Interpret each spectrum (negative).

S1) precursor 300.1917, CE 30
61.987=100, 73.039=3, 130.086=64 "C6H12NO2-", 169.096=17 "C8H13N2O2-", 199.181=21 "C11H23N2O-", 237.060=12, 256.202=18 "C13H26N3O2- (CO2 lost)", 300.192=60 "C14H26N3O4- (precursor)"
Call: Ion formula C14H26N3O4-; adduct and structure open. This scan alone may not settle the call. Estimated probability 0.98. The spectrum may be mixed. Eluted at 6.8 min.

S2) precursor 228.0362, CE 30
97.003=47 "C3HN2O2-", 99.007=6, 99.018=16 "C3H3N2O2-", 100.011=11, 113.990=13, 114.029=24 "C3H4N3O2-", 140.009=55 "C4H2N3O3- (C2H4N2O2 lost)", 142.024=100 "C4H4N3O3- (C2H2N2O2 lost)", 174.011=6, 185.030=35 "C5H5N4O4- (HNCO lost)"
Call: Tentative composition C6H6N5O5-. Estimated probability 0.71. Eluted at 6.0 min.

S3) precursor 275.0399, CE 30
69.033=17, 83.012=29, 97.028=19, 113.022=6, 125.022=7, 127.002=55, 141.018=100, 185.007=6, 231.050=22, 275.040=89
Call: Precursor loses CO2 to 231.050. Formula candidates: C10H11O9- 0.69; C11H15O4S2- 0.18; C11H7N4O5- 0.11. If right, neutral C10H12O9, [M-H]-. Under C10H11O9-: main product ions: 231.050 C9H11O7-, 185.007 C7H5O6-, 141.018 C6H5O4-, 127.002 C5H3O4-, 125.022 C6H5O3-, 113.022 C5H5O3-, 97.028 C5H5O2-, 83.012 C4H3O2-, 69.033 C4H5O-. Eluted at 5.6 min.

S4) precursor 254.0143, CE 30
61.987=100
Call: Likely inorganic or metal-containing ion. Estimated probability 0.65. Eluted at 5.7 min.

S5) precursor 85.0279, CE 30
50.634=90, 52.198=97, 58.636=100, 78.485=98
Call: Tentative composition C4H5O2-. Possibly formed in the source. Some main peaks are unassigned, so the spectrum may be mixed. Eluted at 6.4 min.

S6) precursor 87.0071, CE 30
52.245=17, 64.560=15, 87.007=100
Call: Ion formula C3H3O3-; adduct and structure open. Possibly formed in the source. Eluted at 6.0 min.

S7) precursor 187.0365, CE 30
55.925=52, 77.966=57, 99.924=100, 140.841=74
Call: Likely inorganic or metal-containing ion. Estimated probability 0.65. Eluted at 6.8 min.

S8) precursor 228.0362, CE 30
71.023=8 "C2H3N2O-", 97.003=58 "C3HN2O2-", 99.018=15 "C3H3N2O2-", 100.010=4, 113.990=6, 114.029=20 "C3H4N3O2-", 140.009=42 "C4H2N3O3- (C2H4N2O2 lost)", 142.024=100 "C4H4N3O3- (C2H2N2O2 lost)", 185.030=24 "C5H5N4O4- (HNCO lost)", 228.037=4 "C6H6N5O5- (precursor)"
Call: Tentative composition C6H6N5O5-. Estimated probability 0.71. Eluted at 6.7 min.

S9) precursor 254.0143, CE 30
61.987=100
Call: Likely inorganic or metal-containing ion. Estimated probability 0.65. Eluted at 6.5 min.

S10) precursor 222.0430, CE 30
79.956=5, 80.964=3 "HO3S-", 106.979=2 "C2H3O3S-", 124.006=39 "C2H6NO3S- (C5H6O2 lost)", 222.043=100 "C7H12NO5S- (precursor)"
Call: Likely formula C7H13NO5S ([M-H]-, ion C7H12NO5S-). Estimated probability 0.88. Eluted at 5.9 min.
Chance of each structure for C7H13NO5S [M-H]-: 2-(4-oxopentanoylamino)ethanesulfonic acid, CC(=O)CCC(=O)NCCS(=O)(=O)O (in silico) (7%); O=C(NCCS(=O)(=O)O)C1CCCO1 (in silico) (3%); not listed (90%)

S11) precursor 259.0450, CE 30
83.012=10 "C4H3O2-", 87.007=12 "C3H3O3-", 95.012=20 "C5H3O2-", 111.007=23 "C5H3O3-", 113.023=8 "C5H5O3-", 125.023=12 "C6H5O3-", 139.002=20, 141.018=26 "C6H5O4-", 169.013=100 "C7H5O5- (C3H6O3 lost)", 259.044=21 "C10H11O8- (precursor)"
Call: Likely formula C10H12O8 ([M-H]-, ion C10H11O8-). Estimated probability 0.81. Eluted at 6.8 min.

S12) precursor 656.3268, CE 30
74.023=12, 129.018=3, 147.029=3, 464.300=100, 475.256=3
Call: Fragments with one fitting formula: 74.023 C2H4NO2-. Formula candidates: C32H50NO13- 0.28. Eluted at 6.2 min.

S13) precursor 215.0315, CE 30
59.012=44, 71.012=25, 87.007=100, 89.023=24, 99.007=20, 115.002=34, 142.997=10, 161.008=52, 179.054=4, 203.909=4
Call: Formula candidates: C5H12O7P- 0.59. If right, neutral C5H13O7P, [M-H]-. Under C5H12O7P-: peaks explained: 115.002 C4H3O4-, 99.007 C4H3O3-, 89.023 C3H5O3-, 87.007 C3H3O3-, 71.012 C3H3O2-, 59.012 C2H3O2-. The spectrum may be mixed. Eluted at 6.5 min.

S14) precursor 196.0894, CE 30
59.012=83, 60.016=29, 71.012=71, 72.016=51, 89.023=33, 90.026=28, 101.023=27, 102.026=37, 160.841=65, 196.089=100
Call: Ion formula C7H15O6-; adduct and structure open. The selected precursor is its M+1 isotope peak. Eluted at 5.4 min.

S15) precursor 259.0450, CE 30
83.012=27 "C4H3O2-", 87.007=25 "C3H3O3-", 95.012=34 "C5H3O2-", 111.007=47 "C5H3O3-", 113.023=21 "C5H5O3-", 139.002=50, 141.018=36 "C6H5O4-", 169.013=100 "C7H5O5- (C3H6O3 lost)", 201.038=23 "C8H9O6- (C2H2O2 lost)", 259.045=29 "C10H11O8- (precursor)"
Call: Likely formula C10H12O8 ([M-H]-, ion C10H11O8-). Estimated probability 0.82. Eluted at 6.2 min.

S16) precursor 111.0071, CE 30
55.017=25 "C3H3O- (C2O2 lost)", 83.012=100 "C4H3O2- (CO lost)", 111.008=23 "C5H3O3- (precursor)"
Call: Likely formula C5H4O3 ([M-H]-, ion C5H3O3-). This scan alone may not settle the call. Estimated probability 0.71. Eluted at 6.8 min.
Chance of each structure for C5H4O3 [M-H]-: 3-hydroxy-2H-pyran-2-one, O=c1occcc1O (23%); 3-Hydroxy-4H-pyran-4-one, O=c1ccocc1O (3%); not listed (74%)

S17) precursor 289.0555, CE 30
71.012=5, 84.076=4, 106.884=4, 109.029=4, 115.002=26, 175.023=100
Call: Formula candidates: C11H13O9- 0.78. Under C11H13O9-: peaks explained: 175.023 C6H7O6-, 115.002 C4H3O4-, 71.012 C3H3O2-. Eluted at 6.1 min.

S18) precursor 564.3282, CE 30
279.232=100 "C18H31O2-", 281.192=3, 504.310=23
Call: Tentatively the lipid LPC 18:2 (C26H50NO7P, [M+HCOO]-). Estimated probability 0.57. Eluted at 5.5 min.

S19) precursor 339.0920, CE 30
55.046=12, 71.012=15 "C3H3O2-", 89.023=11 "C3H5O3-", 293.086=100 "C11H17O9- (CH2O2 lost)", 307.664=12, 329.098=10
Call: Tentative composition C12H19O11-. Estimated probability 0.51. Eluted at 7.0 min.

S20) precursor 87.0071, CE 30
59.012=6 "C2H3O2- (CO lost)", 59.203=5, 87.007=100 "C3H3O3- (precursor)"
Call: Ion formula C3H3O3-; adduct and structure open. Another ion of the same compound would help confirm this. Estimated probability 0.90. Eluted at 5.4 min.

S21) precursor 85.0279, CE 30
52.435=25, 55.017=100 "C3H3O- (CH2O lost)", 57.033=32 "C3H5O- (CO lost)", 57.825=25, 63.155=24, 66.855=21, 82.261=24
Call: Likely formula C4H6O2 ([M-H]-, ion C4H5O2-). Estimated probability 0.99. Eluted at 5.3 min.
Chance of each structure for C4H6O2 [M-H]-: Methacrylic acid, C=C(C)C(=O)O (18%); 1,4-Butynediol, OCC#CCO (17%); Crotonic acid, CC=CC(=O)O (12%); buta-2,3-diene-1,2-diol, C=C=C(O)CO (7%); Cyclopropane carboxylic acid, O=C(O)C1CC1 (5%); not listed (41%)

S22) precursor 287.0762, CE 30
125.023=100 "C6H5O3-", 287.076=6 "C12H15O8- (precursor)"
Call: Tentative composition C12H15O8-. Estimated probability 0.66. Eluted at 5.8 min.
Chance of each structure for C12H16O8 [M-H]-: 2-(2,5-dihydroxyphenoxy)-6-(hydroxymethyl)oxane-3,4,5-triol, OCC1OC(Oc2cc(O)ccc2O)C(O)C(O)C1O (35%); not listed (65%)

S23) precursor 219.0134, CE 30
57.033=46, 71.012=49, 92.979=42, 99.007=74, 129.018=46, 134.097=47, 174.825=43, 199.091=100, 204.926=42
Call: Tentative composition C7H7O8-. Some main peaks are unassigned, so the spectrum may be mixed. Eluted at 6.5 min.

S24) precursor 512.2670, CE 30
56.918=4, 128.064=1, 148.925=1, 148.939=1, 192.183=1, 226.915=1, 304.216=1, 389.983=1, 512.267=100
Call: Tentative composition C26H42NO7S-. This scan alone may not settle the call. Eluted at 6.0 min.

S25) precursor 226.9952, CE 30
57.033=16 "C3H5O-", 71.012=17 "C3H3O2-", 85.028=15 "C4H5O2-", 99.007=100 "C4H3O3-", 111.007=44 "C5H3O3-", 112.986=89 "C4HO4-", 129.018=26 "C5H5O4- (CH3ClO3 lost)", 142.997=11 "C5H3O5- (CH5ClO2 lost)", 173.007=26 "C6H5O6- (H3ClO lost)", 226.995=11 "C6H8ClO7- (precursor)"
Call: Likely formula C6H9ClO7 ([M-H]-, ion C6H8ClO7-). Estimated probability 0.81. Eluted at 6.5 min.
Chance of each structure: O=C1OC(C(O)CO)C2(O)OC12O as [M+Cl]- (8%); 5-[(1S)-1,2-dihydroxyethyl]-4-hydroperoxyoxolane-2,3-dione, O=C1OC(C(O)CO)C(OO)C1=O as [M+Cl]- (7%); 5-[(1S)-1,2-dihydroxyethyl]-3,3-dihydroxyoxolane-2,4-dione, O=C1OC(C(O)CO)C(=O)C1(O)O as [M+Cl]- (6%); O=C(O)C(O)C(O)C(Cl)C(O)C(=O)O as [M-H]- (in silico) (4%); not listed (75%)

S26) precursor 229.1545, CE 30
57.033=18 "C3H5O-", 71.012=19 "C3H3O2-", 99.007=82 "C4H3O3-", 111.007=49 "C5H3O3-", 112.986=100, 116.070=18 "C5H10NO2-", 129.018=31, 173.008=22, 185.164=30 "C10H21N2O- (CO2 lost)", 229.154=84 "C11H21N2O3- (precursor)"
Call: Likely formula C11H22N2O3 ([M-H]-, ion C11H21N2O3-). Likely class: Carboxylic acids and derivatives. Estimated probability 0.96. The spectrum may be mixed. Eluted at 6.9 min.
Chance of each structure for C11H22N2O3 [M-H]-: Leucylvaline, CC(C)CC(N)C(=O)NC(C(=O)O)C(C)C (16%); H-Ile-Val-OH, CCC(C)C(N)C(=O)NC(C(=O)O)C(C)C (5%); not listed (79%)

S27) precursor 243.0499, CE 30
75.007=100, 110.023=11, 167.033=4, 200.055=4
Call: Fragments with one fitting formula: 75.007 C2H3O3-. Formula candidates: C11H7N4O3- 0.33. Eluted at 5.1 min.

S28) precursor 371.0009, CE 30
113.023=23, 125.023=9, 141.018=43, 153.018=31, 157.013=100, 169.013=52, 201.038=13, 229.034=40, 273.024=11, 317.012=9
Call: Precursor loses H3PO4 to 273.024. Formula candidates: C11H12ClO12- 0.18. Eluted at 6.5 min.

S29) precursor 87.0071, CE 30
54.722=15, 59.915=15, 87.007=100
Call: Ion formula C3H3O3-; adduct and structure open. Possibly formed in the source. Eluted at 6.8 min.

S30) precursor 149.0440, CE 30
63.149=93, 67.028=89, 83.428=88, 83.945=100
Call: Tentative composition C5H9O5-. Another ion of the same compound would help confirm this. Some main peaks are unassigned, so the spectrum may be mixed. Eluted at 6.0 min.

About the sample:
Species: Homo sapiens
Acquired on: Thermo Q Exactive Plus Orbitrap
Material: jejunum lumen supernatant
Method: HILIC, negative mode
Time: time point 5
This injection: factor: Time point 5
Data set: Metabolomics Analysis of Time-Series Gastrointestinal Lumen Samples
